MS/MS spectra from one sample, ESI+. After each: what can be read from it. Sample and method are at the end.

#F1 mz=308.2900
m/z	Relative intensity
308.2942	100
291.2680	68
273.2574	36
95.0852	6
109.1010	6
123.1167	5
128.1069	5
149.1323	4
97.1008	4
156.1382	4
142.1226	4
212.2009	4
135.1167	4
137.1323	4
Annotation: By mass alone: 97.1008 C7H13+, 95.0852 C7H11+. Formula: undetermined. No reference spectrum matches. Observed at 603 s.

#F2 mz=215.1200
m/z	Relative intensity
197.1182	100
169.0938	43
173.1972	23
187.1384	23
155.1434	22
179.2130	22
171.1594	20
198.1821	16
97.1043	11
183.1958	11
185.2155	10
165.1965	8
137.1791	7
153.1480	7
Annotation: By mass alone: 155.1434 C10H19O+. Formula: undetermined. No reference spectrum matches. Observed at 167 s.

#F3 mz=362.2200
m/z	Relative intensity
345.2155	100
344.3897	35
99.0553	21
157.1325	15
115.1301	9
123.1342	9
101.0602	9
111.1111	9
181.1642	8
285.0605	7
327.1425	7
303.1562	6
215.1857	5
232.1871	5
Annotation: By mass alone: 101.0602 C5H9O2+, 99.0553 C4H7N2O+. Formula: undetermined. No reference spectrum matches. Observed at 853 s.

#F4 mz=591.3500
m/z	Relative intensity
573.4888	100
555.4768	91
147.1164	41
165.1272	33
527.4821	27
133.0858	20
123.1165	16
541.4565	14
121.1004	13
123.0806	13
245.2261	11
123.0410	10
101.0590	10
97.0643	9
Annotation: By mass alone: 165.1272 C11H17O+, 147.1164 C11H15+, 133.0858 C6H13O3+, 123.1165 C9H15+, 123.0806 C8H11O+, 121.1004 C9H13+. Formula: undetermined. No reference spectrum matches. Observed at 644 s.

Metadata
Sample origin: Homo sapiens
Instrument: LTQ Velos ETD
Study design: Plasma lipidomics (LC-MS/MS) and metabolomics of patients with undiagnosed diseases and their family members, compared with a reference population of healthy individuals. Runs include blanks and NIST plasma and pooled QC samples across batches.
Method: LC-MS/MS lipidomics, positive mode
Material: blood plasma
Dataset: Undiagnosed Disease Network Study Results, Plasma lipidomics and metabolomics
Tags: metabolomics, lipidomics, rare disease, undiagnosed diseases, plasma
